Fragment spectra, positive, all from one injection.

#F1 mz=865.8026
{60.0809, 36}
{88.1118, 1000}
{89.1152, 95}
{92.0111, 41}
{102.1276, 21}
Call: Ion formula probably C54H106NO6+. The selected precursor is its M+1 isotope peak. Confidence 0.85. Elutes at 1485 s. CE 30.

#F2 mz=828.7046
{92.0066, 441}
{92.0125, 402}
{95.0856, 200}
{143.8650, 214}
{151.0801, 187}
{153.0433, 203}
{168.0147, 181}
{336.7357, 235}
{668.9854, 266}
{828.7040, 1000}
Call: Ion formula probably C50H95NNaO6+. This ion alone may not settle the call. Elutes at 1486 s. CE 30.

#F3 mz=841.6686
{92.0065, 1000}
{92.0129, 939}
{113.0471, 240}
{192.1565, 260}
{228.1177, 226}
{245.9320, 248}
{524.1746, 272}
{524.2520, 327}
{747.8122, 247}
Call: Ion formula C51H94KO6+; adduct and structure open. This ion alone may not settle the call. Some main peaks are unassigned, so the spectrum may be mixed. Elutes at 1484 s. CE 30.

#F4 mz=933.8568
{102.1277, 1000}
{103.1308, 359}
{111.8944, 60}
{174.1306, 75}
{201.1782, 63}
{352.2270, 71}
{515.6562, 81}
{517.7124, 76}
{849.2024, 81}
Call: Ion formula probably C58H113N2O6+. This ion alone may not settle the call. Confidence 0.72. Elutes at 1486 s. CE 30.
Assigned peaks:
- m/z 102.1277 C6H16N+
- m/z 352.2270 C23H30NO2+

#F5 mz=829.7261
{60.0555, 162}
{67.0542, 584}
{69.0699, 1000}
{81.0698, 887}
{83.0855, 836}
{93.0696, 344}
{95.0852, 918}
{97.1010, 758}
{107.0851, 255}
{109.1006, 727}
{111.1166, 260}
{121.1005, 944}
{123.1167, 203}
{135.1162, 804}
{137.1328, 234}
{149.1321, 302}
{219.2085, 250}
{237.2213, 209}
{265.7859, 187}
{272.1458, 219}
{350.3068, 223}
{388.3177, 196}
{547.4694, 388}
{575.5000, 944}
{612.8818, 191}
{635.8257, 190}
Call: C53H97O6+; most likely C53H96O6 as [M+H]+. No structure assigned. Confidence 0.78. Elutes at 1484 s. CE 30.
Assigned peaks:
- m/z 67.0542 C5H7+
- m/z 69.0699 C5H9+
- m/z 81.0698 C6H9+
- m/z 83.0855 C6H11+
- m/z 93.0696 C7H9+
- m/z 95.0852 C7H11+
- m/z 97.1010 C7H13+
- m/z 107.0851 C8H11+
- m/z 109.1006 C8H13+
- m/z 111.1166 C8H15+
- m/z 121.1005 C9H13+
- m/z 123.1167 C9H15+
- m/z 135.1162 C10H15+
- m/z 137.1328 C10H17+
- m/z 149.1321 C11H17+
- m/z 237.2213 C16H29O+
- m/z 547.4694 C35H63O4+
- m/z 575.5000 C37H67O4+

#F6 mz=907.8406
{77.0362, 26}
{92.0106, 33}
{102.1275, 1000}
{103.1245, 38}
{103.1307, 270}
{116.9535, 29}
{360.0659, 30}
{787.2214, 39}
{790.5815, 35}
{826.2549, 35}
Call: Ion formula probably C56H111N2O6+. This ion alone may not settle the call. Confidence 0.80. Elutes at 1487 s. CE 30.
Assigned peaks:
- m/z 102.1275 C6H16N+

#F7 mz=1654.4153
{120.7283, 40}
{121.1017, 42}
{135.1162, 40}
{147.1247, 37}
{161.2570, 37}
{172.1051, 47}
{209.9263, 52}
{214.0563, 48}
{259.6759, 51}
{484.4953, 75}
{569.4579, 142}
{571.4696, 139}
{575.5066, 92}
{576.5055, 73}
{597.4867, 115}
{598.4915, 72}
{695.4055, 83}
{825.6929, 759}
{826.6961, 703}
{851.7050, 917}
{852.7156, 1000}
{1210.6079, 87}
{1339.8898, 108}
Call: Ion formula probably C106H189O12+. This ion alone may not settle the call. Some main peaks are unassigned, so the spectrum may be mixed. Elutes at 1484 s. CE 30.

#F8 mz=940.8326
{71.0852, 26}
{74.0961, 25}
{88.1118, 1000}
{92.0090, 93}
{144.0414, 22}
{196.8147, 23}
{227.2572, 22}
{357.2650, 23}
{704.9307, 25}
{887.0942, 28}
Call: Ion formula probably C60H110NO6+. Confidence 0.80. Elutes at 1479 s. CE 30.

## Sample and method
Organism: Mus musculus
Acquired on: Thermo Q Exactive Orbitrap
This injection: time: 96 h; material: differentiated adipocytes (cultured cells); dose: 100 uM; treatment: odd-chain fatty acid mix (FA 15:0, FA 17:0); genotype: wild type; strain: 3T3-L1
Study: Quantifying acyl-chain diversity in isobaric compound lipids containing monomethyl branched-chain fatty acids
